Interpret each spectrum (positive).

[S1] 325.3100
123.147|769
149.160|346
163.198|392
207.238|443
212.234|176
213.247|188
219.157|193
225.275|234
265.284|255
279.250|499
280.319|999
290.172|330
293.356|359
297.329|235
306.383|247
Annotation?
Ion formula C21H41O2+; adduct and structure open. A better scan would help confirm this. Much of the strong signal is not assigned to this ion. RT 26.7 min.

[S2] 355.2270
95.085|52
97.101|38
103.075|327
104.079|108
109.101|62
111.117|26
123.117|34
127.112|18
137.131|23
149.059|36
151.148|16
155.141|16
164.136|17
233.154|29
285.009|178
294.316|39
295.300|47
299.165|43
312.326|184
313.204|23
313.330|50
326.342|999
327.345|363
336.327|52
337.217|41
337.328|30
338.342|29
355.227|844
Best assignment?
Tentative composition C23H31O3+. A better scan would help confirm this. RT 26.9 min.

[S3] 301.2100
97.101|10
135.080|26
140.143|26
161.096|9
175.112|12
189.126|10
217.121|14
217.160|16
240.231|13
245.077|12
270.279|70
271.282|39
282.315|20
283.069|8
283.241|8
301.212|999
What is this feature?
Fragments with one fitting formula: 140.143 C9H18N+, 97.101 C7H13+. RT 26.4 min.

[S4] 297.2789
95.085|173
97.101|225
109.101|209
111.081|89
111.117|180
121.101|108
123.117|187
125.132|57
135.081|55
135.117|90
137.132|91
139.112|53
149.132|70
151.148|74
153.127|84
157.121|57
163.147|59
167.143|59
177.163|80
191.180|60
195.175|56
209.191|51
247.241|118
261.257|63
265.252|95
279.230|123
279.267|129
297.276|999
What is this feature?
Losses from the precursor: CH4O to 265.252, 2 H2O to 261.257. Fragments with one fitting formula: 151.148 C11H19+, 125.132 C9H17+, 123.117 C9H15+, 111.117 C8H15+, 109.101 C8H13+, 97.101 C7H13+, 95.085 C7H11+. RT 26.5 min.

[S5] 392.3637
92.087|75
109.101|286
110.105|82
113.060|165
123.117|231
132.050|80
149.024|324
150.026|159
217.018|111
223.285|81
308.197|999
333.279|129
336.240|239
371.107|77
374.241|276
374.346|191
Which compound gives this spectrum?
Fragments with one fitting formula: 123.117 C9H15+, 109.101 C8H13+. RT 26.4 min.

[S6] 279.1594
95.086|27
97.101|25
107.086|19
109.101|36
111.080|28
111.117|23
121.102|14
123.117|28
124.112|15
125.096|22
135.118|11
137.132|17
139.113|14
149.023|999 [C8H5O3+]
149.133|21
151.148|17
153.127|23
163.149|18
167.144|18
177.164|19
181.159|20
195.172|15
261.259|28
Best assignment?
Tentatively Dibutyl phthalate, CCCCOC(=O)c1ccccc1C(=O)OCCCC or a related isomer (C16H22O4, [M+H]+). Likely class: Benzene and substituted derivatives. RT 26.8 min.
Structure candidates for C16H22O4 [M+H]+, most likely first: Dibutyl phthalate, CCCCOC(=O)c1ccccc1C(=O)OCCCC, p=50% | Diisobutyl phthalate, CC(C)COC(=O)c1ccccc1C(=O)OCC(C)C, p=7% | MEHP, CCCCC(CC)COC(=O)c1ccccc1C(=O)O, p=5% | none of these, p=38%

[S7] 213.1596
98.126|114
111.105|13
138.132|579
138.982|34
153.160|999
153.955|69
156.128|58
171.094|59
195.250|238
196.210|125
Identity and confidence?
Ion formula C11H21N2O2+; adduct and structure open. A better scan would help confirm this. Much of the strong signal is not assigned to this ion. RT 26.5 min.

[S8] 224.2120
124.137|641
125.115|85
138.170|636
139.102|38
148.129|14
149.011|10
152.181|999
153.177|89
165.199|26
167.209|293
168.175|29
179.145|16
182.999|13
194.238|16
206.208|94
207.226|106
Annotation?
Ion formula C13H26N3+; adduct and structure open. A better scan would help confirm this. Much of the strong signal is not assigned to this ion. RT 26.8 min.

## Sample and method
Species: Homo sapiens
Mass spectrometer: LTQ Orbitrap Velos
This injection: method: lipidomics LC-MS/MS positive mode, HSS T3 column, LTQ Orbitrap Velos; material: primary human airway epithelial cells; time: 0 h; treatment: icMERS-CoV infection
Project: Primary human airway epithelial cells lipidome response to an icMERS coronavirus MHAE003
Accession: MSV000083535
